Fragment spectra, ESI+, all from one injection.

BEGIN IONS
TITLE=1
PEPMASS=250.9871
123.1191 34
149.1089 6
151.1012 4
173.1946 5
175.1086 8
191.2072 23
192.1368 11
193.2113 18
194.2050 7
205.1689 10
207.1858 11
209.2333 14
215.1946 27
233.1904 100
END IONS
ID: Likely inorganic or metal-containing ion. A better scan would help confirm this. Elutes at 4514 s.

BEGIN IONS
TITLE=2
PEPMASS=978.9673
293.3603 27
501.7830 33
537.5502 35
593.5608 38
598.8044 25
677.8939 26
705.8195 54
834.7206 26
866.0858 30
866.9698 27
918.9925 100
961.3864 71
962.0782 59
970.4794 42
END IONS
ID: Tentative composition C63H126NO5+. What was isolated is the M+2 isotope of that ion. Elutes at 4517 s.

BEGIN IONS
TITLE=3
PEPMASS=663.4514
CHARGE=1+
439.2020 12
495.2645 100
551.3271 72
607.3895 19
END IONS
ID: [M+H]+ of C42H63O4P; best candidate, uncertain: Tris(2,4-di-tert-butylphenyl)phosphate, CC(C)(C)c1ccc(OP(=O)(Oc2ccc(C(C)(C)C)cc2C(C)(C)C)Oc2ccc(C(C)(C)C)cc2C(C)(C)C)c(C(C)(C)C)c1. Elutes at 4526 s.
Chance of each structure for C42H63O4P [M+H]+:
Tris(2,4-di-tert-butylphenyl)phosphate, CC(C)(C)c1ccc(OP(=O)(Oc2ccc(C(C)(C)C)cc2C(C)(C)C)Oc2ccc(C(C)(C)C)cc2C(C)(C)C)c(C(C)(C)C)c1, p=0.54
tris(3,5-ditert-butylphenyl) phosphate, CC(C)(C)c1cc(OP(=O)(Oc2cc(C(C)(C)C)cc(C(C)(C)C)c2)Oc2cc(C(C)(C)C)cc(C(C)(C)C)c2)cc(C(C)(C)C)c1, p=0.04
other, p=0.42
Peak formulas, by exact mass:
607.3895 = C38H56O4P+ (C4H8 lost)
551.3271 = C34H48O4P+ (C8H16 lost)
495.2645 = C30H40O4P+ (C12H24 lost)
439.2020 = C26H32O4P+

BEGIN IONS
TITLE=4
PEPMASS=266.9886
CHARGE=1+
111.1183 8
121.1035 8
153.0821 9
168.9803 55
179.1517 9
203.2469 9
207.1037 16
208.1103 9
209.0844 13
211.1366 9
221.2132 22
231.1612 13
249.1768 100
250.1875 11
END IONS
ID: Likely inorganic or metal-containing ion. A better scan would help confirm this. Elutes at 4528 s.

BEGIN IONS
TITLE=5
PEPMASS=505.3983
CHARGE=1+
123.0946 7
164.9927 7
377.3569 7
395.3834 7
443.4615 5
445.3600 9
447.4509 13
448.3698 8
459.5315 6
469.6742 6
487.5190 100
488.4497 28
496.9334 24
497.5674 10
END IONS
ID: Tentative composition C30H53N2O4+. A better scan would help confirm this. Elutes at 4536 s.

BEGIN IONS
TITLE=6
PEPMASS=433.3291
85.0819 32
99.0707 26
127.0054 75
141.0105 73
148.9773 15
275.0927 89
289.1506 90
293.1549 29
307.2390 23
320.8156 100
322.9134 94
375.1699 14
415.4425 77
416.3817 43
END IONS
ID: Tentative composition C27H45O4+. A better scan would help confirm this. Much of the strong signal is not assigned to this ion. Elutes at 4539 s.

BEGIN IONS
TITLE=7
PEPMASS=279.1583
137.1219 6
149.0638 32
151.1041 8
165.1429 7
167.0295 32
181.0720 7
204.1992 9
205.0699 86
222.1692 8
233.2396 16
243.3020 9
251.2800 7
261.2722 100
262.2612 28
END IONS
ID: Ion formula C16H23O4+; adduct and structure open. A better scan would help confirm this. Much of the strong signal is not assigned to this ion. Elutes at 4540 s.

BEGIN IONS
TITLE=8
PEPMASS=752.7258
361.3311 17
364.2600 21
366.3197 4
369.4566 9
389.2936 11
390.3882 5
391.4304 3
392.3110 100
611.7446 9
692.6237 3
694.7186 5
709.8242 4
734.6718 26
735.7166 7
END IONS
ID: Tentative composition C51H94NO2+. Elutes at 4541 s.

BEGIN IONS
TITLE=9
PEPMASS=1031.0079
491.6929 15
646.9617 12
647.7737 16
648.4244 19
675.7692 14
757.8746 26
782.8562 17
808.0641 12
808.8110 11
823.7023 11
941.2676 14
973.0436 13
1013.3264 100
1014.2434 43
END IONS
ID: Tentative composition C67H132NO5+. A better scan would help confirm this. Much of the strong signal is not assigned to this ion. Elutes at 4546 s.

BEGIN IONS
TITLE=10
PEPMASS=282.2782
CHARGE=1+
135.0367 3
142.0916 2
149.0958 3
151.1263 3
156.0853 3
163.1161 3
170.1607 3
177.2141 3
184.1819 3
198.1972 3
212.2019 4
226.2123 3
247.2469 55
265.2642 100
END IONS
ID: Tentative composition C18H36NO+. Much of the strong signal is not assigned to this ion. Elutes at 4552 s.

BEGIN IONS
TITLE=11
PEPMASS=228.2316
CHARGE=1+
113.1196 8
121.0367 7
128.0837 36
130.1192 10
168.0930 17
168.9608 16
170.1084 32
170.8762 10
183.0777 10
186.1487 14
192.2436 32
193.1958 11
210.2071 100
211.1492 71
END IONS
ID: Tentative composition C14H30NO+. A better scan would help confirm this. Elutes at 4563 s.

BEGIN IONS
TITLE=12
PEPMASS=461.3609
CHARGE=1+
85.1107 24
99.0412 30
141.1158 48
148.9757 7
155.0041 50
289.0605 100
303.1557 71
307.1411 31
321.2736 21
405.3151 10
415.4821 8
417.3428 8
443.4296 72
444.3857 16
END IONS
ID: Tentative composition C29H49O4+. A better scan would help confirm this. Much of the strong signal is not assigned to this ion. Elutes at 4569 s.

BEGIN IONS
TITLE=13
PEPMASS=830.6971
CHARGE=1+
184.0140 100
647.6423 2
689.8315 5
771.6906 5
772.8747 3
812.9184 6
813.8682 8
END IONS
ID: Tentative composition C48H97NO7P+. A better scan would help confirm this. Elutes at 4570 s.

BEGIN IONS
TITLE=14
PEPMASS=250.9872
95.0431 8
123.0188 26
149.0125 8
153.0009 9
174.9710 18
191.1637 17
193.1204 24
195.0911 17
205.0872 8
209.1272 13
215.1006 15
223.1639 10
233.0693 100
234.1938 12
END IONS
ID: Likely inorganic or metal-containing ion. A better scan would help confirm this. Elutes at 4573 s.

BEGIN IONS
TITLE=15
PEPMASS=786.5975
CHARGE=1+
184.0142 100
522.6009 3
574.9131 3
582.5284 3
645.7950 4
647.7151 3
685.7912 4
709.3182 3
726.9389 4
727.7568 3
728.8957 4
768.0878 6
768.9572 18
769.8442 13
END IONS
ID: A weak lead: PC 36:2, C44H85NO8P, [M]+. Elutes at 4576 s.

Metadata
Organism: Homo sapiens
MS platform: LTQ Orbitrap Velos
Run details: treatment: MERS-CoV delta16 mutant infection; material: Calu-3 2B4 cells; time: 3 hours; method: lipidomics, positive mode
Title: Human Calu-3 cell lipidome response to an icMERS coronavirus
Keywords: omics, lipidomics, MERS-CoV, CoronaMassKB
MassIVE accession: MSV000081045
